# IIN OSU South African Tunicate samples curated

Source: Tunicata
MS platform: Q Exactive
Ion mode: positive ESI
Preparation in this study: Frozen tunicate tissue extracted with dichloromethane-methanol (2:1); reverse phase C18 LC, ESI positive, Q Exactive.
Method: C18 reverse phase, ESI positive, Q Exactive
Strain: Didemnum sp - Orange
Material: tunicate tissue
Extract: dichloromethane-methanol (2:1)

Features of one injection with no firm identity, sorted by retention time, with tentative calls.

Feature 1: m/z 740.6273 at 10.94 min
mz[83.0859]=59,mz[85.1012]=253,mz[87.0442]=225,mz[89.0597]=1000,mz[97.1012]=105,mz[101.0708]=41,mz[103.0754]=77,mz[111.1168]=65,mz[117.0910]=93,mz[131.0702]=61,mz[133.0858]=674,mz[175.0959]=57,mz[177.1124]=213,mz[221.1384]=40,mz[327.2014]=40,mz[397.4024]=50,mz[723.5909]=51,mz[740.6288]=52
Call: Likely formula C40H82O10 ([M+NH4]+, ion C40H86NO10+).
Possible structures for C40H82O10 [M+NH4]+ (probability): CCCCCCCCCCCCCCCCCCCCCCOCCOCCOCCOCCOCCOCCOCCOCCOCCO (in silico) 16%; not listed 84%
Peak formulas, by exact mass: 83.0859: C6H11+; 85.1012: C6H13+; 87.0442: C4H7O2+; 97.1012: C7H13+; 103.0754: C5H11O2+; 111.1168: C8H15+; 117.0910: C6H13O2+; 131.0702: C6H11O3+; 175.0959: C8H15O4+; 327.2014: C14H31O8+; 397.4024: C26H53O2+; 740.6288: C40H86NO10+ precursor

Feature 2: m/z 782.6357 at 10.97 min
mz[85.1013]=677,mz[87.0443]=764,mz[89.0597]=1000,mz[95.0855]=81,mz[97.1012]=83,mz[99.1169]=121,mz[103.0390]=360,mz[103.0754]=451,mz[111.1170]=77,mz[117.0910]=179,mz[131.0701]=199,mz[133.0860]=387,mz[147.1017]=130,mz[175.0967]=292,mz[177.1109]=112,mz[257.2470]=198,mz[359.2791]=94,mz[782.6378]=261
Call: By mass alone: 147.1017 C7H15O3+, 117.0910 C6H13O2+, 111.1170 C8H15+, 103.0754 C5H11O2+, 103.0390 C4H7O3+, 99.1169 C7H15+, 97.1012 C7H13+, 95.0855 C7H11+, 89.0597 C4H9O2+, 87.0443 C4H7O2+, 85.1013 C6H13+. Often a marker: 89.0597 (polyethylene glycol unit); isomers are possible.

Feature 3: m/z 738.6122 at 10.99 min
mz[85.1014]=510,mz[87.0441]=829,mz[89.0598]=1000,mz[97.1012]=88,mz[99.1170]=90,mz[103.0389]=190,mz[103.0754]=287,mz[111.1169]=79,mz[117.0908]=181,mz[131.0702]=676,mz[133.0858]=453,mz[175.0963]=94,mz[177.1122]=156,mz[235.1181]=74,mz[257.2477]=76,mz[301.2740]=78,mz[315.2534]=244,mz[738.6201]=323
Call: By mass alone: 131.0702 C6H11O3+, 111.1169 C8H15+, 103.0754 C5H11O2+, 103.0389 C4H7O3+, 99.1170 C7H15+, 97.1012 C7H13+, 89.0598 C4H9O2+, 87.0441 C4H7O2+, 85.1014 C6H13+. Often a marker: 89.0598 (polyethylene glycol unit); isomers are possible.

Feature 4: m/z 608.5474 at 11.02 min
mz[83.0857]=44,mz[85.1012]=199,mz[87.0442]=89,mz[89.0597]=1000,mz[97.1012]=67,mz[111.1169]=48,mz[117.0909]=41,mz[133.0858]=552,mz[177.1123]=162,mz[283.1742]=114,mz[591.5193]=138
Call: Likely formula C34H70O7 ([M+NH4]+, ion C34H74NO7+).
Possible structures for C34H70O7 [M+NH4]+ (probability): CCCCCCCCCCCCCCCCCCCCCCOCCOCCOCCOCCOCCOCCO (in silico) 15%; CCCCCCCCCCCCCCCCCCCCCOCC(C)OCCOCCOCCOCCOCCO (in silico) 3%; CCCCCCCCCCCCCCCCCCCCOCC(C)OCC(C)OCCOCCOCCOCCO (in silico) 3%; not listed 79%
Peak formulas, by exact mass: 83.0857: C6H11+; 85.1012: C6H13+; 87.0442: C4H7O2+; 97.1012: C7H13+; 111.1169: C8H15+; 117.0909: C6H13O2+; 283.1742: C12H27O7+; 591.5193: C34H71O7+ loss of NH3

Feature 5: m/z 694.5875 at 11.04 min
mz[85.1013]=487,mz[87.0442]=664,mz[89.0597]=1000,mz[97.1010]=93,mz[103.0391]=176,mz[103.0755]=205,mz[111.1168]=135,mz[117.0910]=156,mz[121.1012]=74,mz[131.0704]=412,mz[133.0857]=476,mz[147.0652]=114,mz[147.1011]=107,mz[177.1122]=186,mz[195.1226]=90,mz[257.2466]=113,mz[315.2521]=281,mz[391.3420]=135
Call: By mass alone: 131.0704 C6H11O3+, 121.1012 C9H13+, 117.0910 C6H13O2+, 111.1168 C8H15+, 103.0755 C5H11O2+, 103.0391 C4H7O3+, 97.1010 C7H13+, 89.0597 C4H9O2+, 87.0442 C4H7O2+, 85.1013 C6H13+. Often a marker: 89.0597 (polyethylene glycol unit); isomers are possible.

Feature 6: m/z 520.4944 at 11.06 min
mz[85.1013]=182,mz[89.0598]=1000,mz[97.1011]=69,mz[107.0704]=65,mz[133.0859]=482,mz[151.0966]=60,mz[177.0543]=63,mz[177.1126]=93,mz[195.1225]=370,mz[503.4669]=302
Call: Tentatively 2-[2-[2-(2-docosoxyethoxy)ethoxy]ethoxy]ethanol, CCCCCCCCCCCCCCCCCCCCCCOCCOCCOCCOCCO or a related isomer (C30H62O5, [M+NH4]+). Class: Organooxygen compounds.
Possible structures for C30H62O5 [M+NH4]+ (probability): 2-[2-[2-(2-docosoxyethoxy)ethoxy]ethoxy]ethanol, CCCCCCCCCCCCCCCCCCCCCCOCCOCCOCCOCCO 56%; not listed 44%
Peak formulas, by exact mass: 85.1013: C6H13+; 97.1011: C7H13+; 107.0704: C4H11O3+; 151.0966: C6H15O4+; 195.1225: C8H19O5+; 503.4669: C30H63O5+ loss of NH3

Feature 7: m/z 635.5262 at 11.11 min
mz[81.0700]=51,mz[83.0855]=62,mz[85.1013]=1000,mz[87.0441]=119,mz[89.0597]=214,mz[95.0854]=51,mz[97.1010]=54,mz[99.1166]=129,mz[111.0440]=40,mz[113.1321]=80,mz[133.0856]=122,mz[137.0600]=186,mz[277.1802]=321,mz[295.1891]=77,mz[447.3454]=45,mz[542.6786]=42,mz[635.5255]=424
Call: By mass alone: 113.1321 C8H17+, 99.1166 C7H15+, 97.1010 C7H13+, 95.0854 C7H11+, 89.0597 C4H9O2+, 87.0441 C4H7O2+, 85.1013 C6H13+, 83.0855 C6H11+, 81.0700 C6H9+. Often a marker: 89.0597 (polyethylene glycol unit); isomers are possible.

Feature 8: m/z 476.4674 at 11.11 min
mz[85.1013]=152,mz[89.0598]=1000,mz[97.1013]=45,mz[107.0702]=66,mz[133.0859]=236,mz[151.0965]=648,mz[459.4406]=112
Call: Tentatively 2-[2-(2-docosoxyethoxy)ethoxy]ethanol, CCCCCCCCCCCCCCCCCCCCCCOCCOCCOCCO or a related isomer (C28H58O4, [M+NH4]+).
Possible structures for C28H58O4 [M+NH4]+ (probability): 2-[2-(2-docosoxyethoxy)ethoxy]ethanol, CCCCCCCCCCCCCCCCCCCCCCOCCOCCOCCO 65%; 1-[2-[2-(2-undecoxyethoxy)ethoxy]ethoxy]undecane, CCCCCCCCCCCOCCOCCOCCOCCCCCCCCCCC 4%; not listed 31%
Peak formulas, by exact mass: 85.1013: C6H13+; 97.1013: C7H13+; 107.0702: C4H11O3+; 151.0965: C6H15O4+; 459.4406: C28H59O4+ loss of NH3

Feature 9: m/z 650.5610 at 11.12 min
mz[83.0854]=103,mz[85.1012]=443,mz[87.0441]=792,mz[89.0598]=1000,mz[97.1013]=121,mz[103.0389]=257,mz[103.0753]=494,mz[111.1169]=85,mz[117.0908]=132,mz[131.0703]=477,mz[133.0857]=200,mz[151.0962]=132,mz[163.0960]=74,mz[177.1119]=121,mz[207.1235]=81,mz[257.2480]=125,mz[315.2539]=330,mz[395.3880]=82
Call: By mass alone: 131.0703 C6H11O3+, 111.1169 C8H15+, 103.0753 C5H11O2+, 103.0389 C4H7O3+, 97.1013 C7H13+, 89.0598 C4H9O2+, 87.0441 C4H7O2+, 85.1012 C6H13+, 83.0854 C6H11+. Often a marker: 89.0598 (polyethylene glycol unit); isomers are possible.

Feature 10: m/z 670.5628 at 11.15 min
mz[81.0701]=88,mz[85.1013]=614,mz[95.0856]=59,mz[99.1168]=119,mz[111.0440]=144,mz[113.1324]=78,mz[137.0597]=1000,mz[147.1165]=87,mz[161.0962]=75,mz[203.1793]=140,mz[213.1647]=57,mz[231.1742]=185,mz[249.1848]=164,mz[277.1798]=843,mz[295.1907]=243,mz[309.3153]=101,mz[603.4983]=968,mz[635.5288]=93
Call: Formula candidates: C39H76NO7+ (score 0.70, explains 97%). The first would be C39H75NO7 as [M+H]+. Under C39H76NO7+: fragment formulas: 603.4983 C38H67O5+, 309.3153 C21H41O+, 295.1907 C17H27O4+, 277.1798 C17H25O3+, 249.1848 C16H25O2+, 231.1742 C16H23O+, 213.1647 C16H21+, 203.1793 C15H23+, 161.0962 C11H13O+, 147.1165 C11H15+, 137.0597 C8H9O2+, 113.1324 C8H17+, 111.0440 C6H7O2+, 99.1168 C7H15+, 95.0856 C7H11+, 85.1013 C6H13+, 81.0701 C6H9+.

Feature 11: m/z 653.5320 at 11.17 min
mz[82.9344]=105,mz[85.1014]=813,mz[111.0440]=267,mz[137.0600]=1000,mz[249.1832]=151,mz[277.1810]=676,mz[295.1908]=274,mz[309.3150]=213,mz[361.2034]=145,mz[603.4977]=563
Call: By mass alone: 111.0440 C6H7O2+, 85.1014 C6H13+. Formula candidates: C39H73O7+ (score 0.19, explains 82%).

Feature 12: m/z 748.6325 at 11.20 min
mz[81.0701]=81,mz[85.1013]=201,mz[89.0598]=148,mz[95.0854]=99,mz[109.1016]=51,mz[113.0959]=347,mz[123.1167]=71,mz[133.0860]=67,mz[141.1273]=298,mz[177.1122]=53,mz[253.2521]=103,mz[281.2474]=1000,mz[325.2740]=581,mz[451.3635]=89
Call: By mass alone: 141.1273 C9H17O+, 123.1167 C9H15+, 113.0959 C7H13O+, 109.1016 C8H13+, 95.0854 C7H11+, 89.0598 C4H9O2+, 85.1013 C6H13+, 81.0701 C6H9+. Formula candidates: C41H87N3O6P+ (score 0.48, explains 92%).

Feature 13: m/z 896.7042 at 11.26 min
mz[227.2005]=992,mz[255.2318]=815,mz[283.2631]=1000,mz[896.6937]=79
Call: Tentatively CCCCCCCCCCCCCCCC(=O)OCCOCCOCCOCCOCCOCCOCCOCCOCCOCCOC(=O)CCCCCCCCCCC or a related isomer (C48H94O13, [M+NH4]+).
Possible structures for C48H94O13 [M+NH4]+ (probability): CCCCCCCCCCCCCCCC(=O)OCCOCCOCCOCCOCCOCCOCCOCCOCCOCCOC(=O)CCCCCCCCCCC 59%; not listed 41%
Peak formulas, by exact mass: 227.2005: C14H27O2+; 255.2318: C16H31O2+; 283.2631: C18H35O2+; 896.6937: C48H98NO13+ precursor

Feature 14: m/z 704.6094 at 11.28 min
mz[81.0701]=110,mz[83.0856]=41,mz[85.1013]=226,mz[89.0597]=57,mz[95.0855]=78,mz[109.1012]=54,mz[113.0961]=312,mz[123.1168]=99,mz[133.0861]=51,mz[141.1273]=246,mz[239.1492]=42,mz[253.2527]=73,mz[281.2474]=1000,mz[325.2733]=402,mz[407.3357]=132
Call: By mass alone: 141.1273 C9H17O+, 123.1168 C9H15+, 113.0961 C7H13O+, 109.1012 C8H13+, 95.0855 C7H11+, 89.0597 C4H9O2+, 85.1013 C6H13+, 81.0701 C6H9+. Formula candidates: C44H83NO3P+ (score 0.09, explains 87%).

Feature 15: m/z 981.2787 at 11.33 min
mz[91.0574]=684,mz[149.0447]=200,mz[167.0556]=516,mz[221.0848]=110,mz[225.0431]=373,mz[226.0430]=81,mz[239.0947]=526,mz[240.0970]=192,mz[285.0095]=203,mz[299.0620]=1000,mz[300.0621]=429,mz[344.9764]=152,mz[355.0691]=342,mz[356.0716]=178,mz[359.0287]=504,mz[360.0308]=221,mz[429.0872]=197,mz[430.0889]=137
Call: Reads as siloxane background ion.

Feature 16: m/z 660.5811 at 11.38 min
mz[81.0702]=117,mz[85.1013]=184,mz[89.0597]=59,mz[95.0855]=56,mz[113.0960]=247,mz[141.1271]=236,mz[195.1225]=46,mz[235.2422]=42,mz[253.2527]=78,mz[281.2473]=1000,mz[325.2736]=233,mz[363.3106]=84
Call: By mass alone: 113.0960 C7H13O+, 95.0855 C7H11+, 89.0597 C4H9O2+, 85.1013 C6H13+, 81.0702 C6H9+.

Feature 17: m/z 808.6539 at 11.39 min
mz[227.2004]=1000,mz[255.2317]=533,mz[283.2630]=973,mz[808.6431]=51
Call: Tentatively CCCCCCCCCCCCCCCC(=O)OCCOCCOCCOCCOCCOCCOCCOCCOC(=O)CCCCCCCCCCC or a related isomer (C44H86O11, [M+NH4]+). Class: Glycerolipids.
Possible structures for C44H86O11 [M+NH4]+ (probability): CCCCCCCCCCCCCCCC(=O)OCCOCCOCCOCCOCCOCCOCCOCCOC(=O)CCCCCCCCCCC 55%; CCCCCCCCCCCCCCCCCC(=O)OCCOCCOCCOCCOCCOCCOCCOCCOC(=O)CCCCCCCCC 4%; CCCCCCCCCCCCCC(=O)OCCOCCOCCOCCOCCOCCOCCOCCOC(=O)CCCCCCCCCCCCC (in silico) 3%; not listed 38%
Peak formulas, by exact mass: 227.2004: C14H27O2+; 255.2317: C16H31O2+; 283.2630: C18H35O2+; 808.6431: C44H90NO11+ precursor

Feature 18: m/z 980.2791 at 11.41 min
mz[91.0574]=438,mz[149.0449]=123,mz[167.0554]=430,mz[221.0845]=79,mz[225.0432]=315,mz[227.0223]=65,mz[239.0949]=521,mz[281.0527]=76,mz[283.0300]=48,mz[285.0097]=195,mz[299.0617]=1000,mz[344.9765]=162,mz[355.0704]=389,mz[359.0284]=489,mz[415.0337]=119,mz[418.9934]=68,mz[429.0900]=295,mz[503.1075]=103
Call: Reads as siloxane background ion.

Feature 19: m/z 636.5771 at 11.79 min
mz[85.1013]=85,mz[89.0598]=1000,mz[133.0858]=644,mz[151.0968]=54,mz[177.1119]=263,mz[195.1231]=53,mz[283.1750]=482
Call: Tentatively CCCCCCCCCCCCCCCCCCOCCOCCOCCOCCOCCOCCOCCCCCC or a related isomer (C36H74O7, [M+NH4]+).
Possible structures for C36H74O7 [M+NH4]+ (probability): CCCCCCCCCCCCOCCOCCOCCOCCOCCOCCOCCCCCCCCCCCC 30%; CCCCCCCCCCCCCCCCCCOCCOCCOCCOCCOCCOCCOCCCCCC 3%; not listed 67%
Peak formulas, by exact mass: 85.1013: C6H13+; 151.0968: C6H15O4+; 195.1231: C8H19O5+; 283.1750: C12H27O7+

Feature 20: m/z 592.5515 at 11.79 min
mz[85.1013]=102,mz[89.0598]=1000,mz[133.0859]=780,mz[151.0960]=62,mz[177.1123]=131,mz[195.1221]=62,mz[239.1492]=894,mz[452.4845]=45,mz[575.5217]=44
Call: Likely formula C34H70O6 ([M+NH4]+, ion C34H74NO6+).
Possible structures for C34H70O6 [M+NH4]+ (probability): CCCCCCCCCCCCCCCCCCCCCCCCOCCOCCOCCOCCOCCO (in silico) 12%; CCCCCCCCCCCCOCCOCCOCCOCCOCCOCCCCCCCCCCCC 12%; not listed 76%
Peak formulas, by exact mass: 85.1013: C6H13+; 151.0960: C6H15O4+; 195.1221: C8H19O5+; 239.1492: C10H23O6+; 575.5217: C34H71O6+ loss of NH3

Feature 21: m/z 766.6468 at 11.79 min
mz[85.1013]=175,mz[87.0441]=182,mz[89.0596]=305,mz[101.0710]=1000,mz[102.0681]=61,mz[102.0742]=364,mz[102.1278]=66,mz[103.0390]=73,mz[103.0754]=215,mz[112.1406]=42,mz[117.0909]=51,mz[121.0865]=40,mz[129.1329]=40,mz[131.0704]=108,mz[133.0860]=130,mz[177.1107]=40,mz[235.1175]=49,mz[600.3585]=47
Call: By mass alone: 131.0704 C6H11O3+, 117.0909 C6H13O2+, 103.0754 C5H11O2+, 103.0390 C4H7O3+, 102.1278 C6H16N+, 101.0710 C4H9N2O+, 89.0596 C4H9O2+, 87.0441 C4H7O2+, 85.1013 C6H13+. Often a marker: 89.0596 (polyethylene glycol unit); isomers are possible.

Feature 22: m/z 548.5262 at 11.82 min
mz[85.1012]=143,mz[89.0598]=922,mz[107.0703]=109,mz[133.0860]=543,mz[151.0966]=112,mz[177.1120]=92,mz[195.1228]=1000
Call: Ion formula probably C32H70NO5+.
Possible structures for C32H66O5 [M+NH4]+ (probability): CCCCCCCCCCCCCCCCCCCCCCCCOCCOCCOCCOCCO (in silico) 15%; not listed 85%
Peak formulas, by exact mass: 85.1012: C6H13+; 107.0703: C4H11O3+; 151.0966: C6H15O4+; 195.1228: C8H19O5+

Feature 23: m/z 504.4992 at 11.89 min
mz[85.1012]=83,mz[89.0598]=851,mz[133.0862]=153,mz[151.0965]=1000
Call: Likely formula C30H62O4 ([M+NH4]+, ion C30H66NO4+).
Possible structures for C30H62O4 [M+NH4]+ (probability): 2-[2-(2-tetracosoxyethoxy)ethoxy]ethanol, CCCCCCCCCCCCCCCCCCCCCCCCOCCOCCOCCO 45%; 1-[2-[2-(2-dodecoxyethoxy)ethoxy]ethoxy]dodecane, CCCCCCCCCCCCOCCOCCOCCOCCCCCCCCCCCC 17%; not listed 38%
Peak formulas, by exact mass: 85.1012: C6H13+; 151.0965: C6H15O4+

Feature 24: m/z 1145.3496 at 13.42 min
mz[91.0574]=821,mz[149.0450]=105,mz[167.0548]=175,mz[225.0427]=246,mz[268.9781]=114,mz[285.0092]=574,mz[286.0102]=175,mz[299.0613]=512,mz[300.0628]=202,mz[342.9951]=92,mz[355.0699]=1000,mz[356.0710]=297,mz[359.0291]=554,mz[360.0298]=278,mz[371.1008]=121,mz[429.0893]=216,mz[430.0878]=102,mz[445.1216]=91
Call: Reads as siloxane background ion.

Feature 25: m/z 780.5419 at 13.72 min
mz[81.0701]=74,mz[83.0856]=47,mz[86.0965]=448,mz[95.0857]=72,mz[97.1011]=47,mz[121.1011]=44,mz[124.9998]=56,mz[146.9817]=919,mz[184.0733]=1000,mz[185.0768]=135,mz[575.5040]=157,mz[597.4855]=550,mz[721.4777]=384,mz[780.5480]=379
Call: By mass alone: 95.0857 C7H11+, 86.0965 C5H12N+, 81.0701 C6H9+.
